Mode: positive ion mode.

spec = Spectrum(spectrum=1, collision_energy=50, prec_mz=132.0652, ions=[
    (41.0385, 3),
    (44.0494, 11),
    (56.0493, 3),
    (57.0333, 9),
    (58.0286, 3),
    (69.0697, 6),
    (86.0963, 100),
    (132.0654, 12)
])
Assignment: The ion is C5H10NO3+. Some main peaks are unassigned, so the spectrum may be mixed. The spectrum may be mixed. Observed at 15.2 min.

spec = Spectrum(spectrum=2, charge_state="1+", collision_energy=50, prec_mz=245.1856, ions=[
    (69.0699, 7, "C5H9+"),
    (70.0649, 16, "C4H8N+"),
    (84.0808, 4, "C5H10N+"),
    (86.0963, 100, "C5H12N+"),
    (120.0807, 6, "C8H10N+")
])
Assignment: Tentatively H-Leu-Ile-OH, CCC(C)C(NC(=O)C(N)CC(C)C)C(=O)O or a related isomer (C12H24N2O3, [M+H]+). Observed at 15.2 min.

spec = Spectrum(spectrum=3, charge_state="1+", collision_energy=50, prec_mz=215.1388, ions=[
    (70.0650, 100, "C4H8N+"),
    (215.1388, 3, "precursor")
])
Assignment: [M+H]+ of C10H18N2O3; probably H-Pro-Val-OH, CC(C)C(NC(=O)C1CCCN1)C(=O)O or a near isomer. Class: Carboxylic acids and derivatives. Observed at 15.2 min.
Candidates for C10H18N2O3 [M+H]+, with the chance of each: H-Pro-Val-OH, CC(C)C(NC(=O)C1CCCN1)C(=O)O, p=78%; not listed, p=22%

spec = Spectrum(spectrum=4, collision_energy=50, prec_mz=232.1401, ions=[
    (60.0555, 15),
    (70.0650, 100, "C4H8N+"),
    (72.0807, 15, "C4H10N+"),
    (73.0840, 8),
    (86.0965, 11, "C5H12N+"),
    (87.0997, 10),
    (112.0870, 9, "C5H10N3+"),
    (173.0922, 5, "C7H13N2O3+ loss of CH5N3"),
    (215.1144, 6, "C8H15N4O3+ loss of NH3"),
    (232.1404, 11, "precursor")
])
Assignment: Tentatively Arginylglycine, N=C(N)NCCCC(N)C(=O)NCC(=O)O or a related isomer (C8H17N5O3, [M+H]+). Class: Carboxylic acids and derivatives. Observed at 15.2 min.
Candidates for C8H17N5O3 [M+H]+, with the chance of each: Arginylglycine, N=C(N)NCCCC(N)C(=O)NCC(=O)O, p=63%; not listed, p=37%

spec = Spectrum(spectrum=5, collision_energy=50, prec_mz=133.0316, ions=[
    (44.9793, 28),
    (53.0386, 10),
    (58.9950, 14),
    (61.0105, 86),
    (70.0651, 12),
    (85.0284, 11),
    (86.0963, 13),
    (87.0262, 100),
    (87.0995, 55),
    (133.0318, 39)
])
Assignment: Mass differences fit CH2O2 to 87.0262. Small ions: 85.0284 C4H5O2+, 53.0386 C4H5+. No confident formula. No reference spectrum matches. The spectrum may be mixed. Observed at 15.2 min.

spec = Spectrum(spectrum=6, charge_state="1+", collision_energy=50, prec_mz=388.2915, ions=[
    (84.0806, 100, "C5H10N+"),
    (86.0963, 11, "C5H12N+"),
    (129.1021, 76, "C6H13N2O+"),
    (130.0861, 9, "C6H12NO2+"),
    (147.1127, 9, "C6H15N2O2+"),
    (275.2076, 5, "C12H27N4O3+")
])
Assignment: C18H38N5O4+; most likely C18H37N5O4 as [M+H]+. No structure assigned. Observed at 15.2 min.
Candidates for C18H37N5O4 [M+H]+, with the chance of each: lysylleucyllysine, CC(C)CC(NC(=O)C(N)CCCCN)C(=O)NC(CCCCN)C(=O)O, p=13%; leucyllysyllysine, CC(C)CC(N)C(=O)NC(CCCCN)C(=O)NC(CCCCN)C(=O)O, p=4%; lysylisoleucyllysine, CCC(C)C(NC(=O)C(N)CCCCN)C(=O)NC(CCCCN)C(=O)O, p=4%; not listed, p=79%

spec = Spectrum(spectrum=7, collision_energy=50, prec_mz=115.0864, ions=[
    (70.0650, 100, "C4H8N+ loss of CH3NO"),
    (115.0865, 11, "precursor")
])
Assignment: The ion is C5H11N2O+. Class: Carboxylic acids and derivatives. Observed at 15.2 min.
Candidates, with the chance of each: Ornithine, NCCCC(N)C(=O)O as [M+H-H2O]+, p=30%; prolinamide, NC(=O)C1CCCN1 as [M+H]+, p=7%; not listed, p=63%

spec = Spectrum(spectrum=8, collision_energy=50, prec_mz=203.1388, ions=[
    (73.0951, 14),
    (84.0805, 28, "C5H10N+"),
    (86.0964, 100, "C5H12N+"),
    (132.1019, 18, "C6H14NO2+ loss of C3H5NO")
])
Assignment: C9H19N2O3+; most likely C9H18N2O3 as [M+H]+. No structure assigned. Class: Carboxylic acids and derivatives. Observed at 15.2 min.
Candidates for C9H18N2O3 [M+H]+, with the chance of each: Ala-Ile, CCC(C)C(NC(=O)C(C)N)C(=O)O, p=29%; Ala-Leu, CC(C)CC(NC(=O)C(C)N)C(=O)O, p=6%; not listed, p=65%

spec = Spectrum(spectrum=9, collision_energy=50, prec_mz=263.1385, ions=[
    (70.0650, 100, "C4H8N+"),
    (86.0964, 5, "C5H12N+")
])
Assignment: Ion formula probably C14H19N2O3+. Observed at 15.2 min.

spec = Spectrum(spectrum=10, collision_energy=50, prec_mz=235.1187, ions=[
    (70.0652, 43, "C4H8N+ pyrrolinium (proline/pyrrolidine immonium)"),
    (82.0526, 14),
    (84.0808, 21, "C5H10N+"),
    (85.0841, 25),
    (93.9980, 11),
    (110.0713, 100, "C5H8N3+ histidine immonium"),
    (177.9356, 10),
    (235.1182, 84, "precursor")
])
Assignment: Likely Cyclo(his-pro), O=C1C(Cc2cnc[nH]2)N=C(O)C2CCCN12 (C11H14N4O2, [M+H]+). Class: Carboxylic acids and derivatives. Observed at 15.2 min.
Candidates for C11H14N4O2 [M+H]+, with the chance of each: Cyclo(his-pro), O=C1C(Cc2cnc[nH]2)N=C(O)C2CCCN12, p=88%; not listed, p=12%

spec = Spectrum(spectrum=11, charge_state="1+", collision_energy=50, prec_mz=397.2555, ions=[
    (83.0603, 6, "C4H7N2+"),
    (84.0807, 74, "C5H10N+"),
    (86.0964, 9, "C5H12N+"),
    (95.0603, 6, "C5H7N2+"),
    (110.0712, 100, "C5H8N3+"),
    (129.1021, 24, "C6H13N2O+"),
    (152.1438, 4, "C10H18N+"),
    (156.0766, 100, "C6H10N3O2+"),
    (197.1645, 4),
    (269.1609, 9, "C12H21N4O3+")
])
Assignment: Tentatively CC(C)CC(NC(=O)C(Cc1cnc[nH]1)NC(=O)C(N)CCCCN)C(=O)O or a related isomer (C18H32N6O4, [M+H]+). Observed at 15.2 min.

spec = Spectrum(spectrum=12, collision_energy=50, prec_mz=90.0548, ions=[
    (44.0494, 100, "C2H6N+ loss of CH2O2"),
    (90.0547, 5, "precursor")
])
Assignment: Tentatively Alanine, CC(N)C(=O)O (C3H7NO2, [M+H]+). Class: Carboxylic acids and derivatives. Observed at 15.2 min.
Candidates for C3H7NO2 [M+H]+, with the chance of each: Alanine, CC(N)C(=O)O, p=51%; Sarcosine, CNCC(=O)O, p=13%; not listed, p=36%

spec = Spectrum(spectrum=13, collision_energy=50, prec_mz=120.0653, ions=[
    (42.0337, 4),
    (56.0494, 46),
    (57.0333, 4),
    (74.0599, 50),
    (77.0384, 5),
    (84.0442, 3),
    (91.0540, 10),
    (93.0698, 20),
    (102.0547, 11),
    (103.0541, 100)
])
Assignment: The ion is C4H10NO3+. Observed at 15.2 min.

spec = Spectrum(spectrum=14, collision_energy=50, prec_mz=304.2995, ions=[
    (58.0650, 34, "C3H8N+"),
    (60.0554, 12),
    (70.0650, 92, "C4H8N+"),
    (91.0541, 100, "C7H7+"),
    (112.0870, 8),
    (175.1190, 9),
    (212.2368, 21, "C14H30N+ loss of C7H8"),
    (244.1305, 4),
    (287.1345, 7),
    (304.2996, 26, "precursor")
])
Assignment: [M]+ of C21H38N; probably Benzododecinium, CCCCCCCCCCCC[N+](C)(C)Cc1ccccc1 or a near isomer. Class: Benzene and substituted derivatives. The spectrum may be mixed. Observed at 15.2 min.
Candidates for C21H38N [M]+, with the chance of each: Benzododecinium, CCCCCCCCCCCC[N+](C)(C)Cc1ccccc1, p=89%; not listed, p=11%

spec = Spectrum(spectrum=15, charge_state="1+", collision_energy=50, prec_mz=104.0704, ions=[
    (56.0494, 100, "C3H6N+ loss of CH4O2"),
    (57.0335, 7, "C3H5O+ loss of CH5NO"),
    (58.0650, 16, "C3H8N+ loss of CH2O2"),
    (61.0106, 56),
    (74.0599, 7, "C3H8NO+ loss of CH2O"),
    (87.0441, 7, "C4H7O2+ loss of NH3"),
    (87.0995, 5),
    (104.0705, 12, "precursor")
])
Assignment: C4H10NO2+; most likely C4H9NO2 as [M+H]+. No structure assigned. Observed at 15.2 min.
Candidates for C4H9NO2 [M+H]+, with the chance of each: (3-aminooxetan-3-yl)methanol, NC1(CO)COC1, p=11%; not listed, p=89%

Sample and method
Sample origin: Escherichia coli
Mass spectrometer: Thermo Orbitrap Exploris 240
Treatment: untreated growth control
Material: culture supernatant
Strain: clinical isolate
Time: 2 h
This injection: sample source: E coli bacteria medium supernatant; timepoint: 2h
Title: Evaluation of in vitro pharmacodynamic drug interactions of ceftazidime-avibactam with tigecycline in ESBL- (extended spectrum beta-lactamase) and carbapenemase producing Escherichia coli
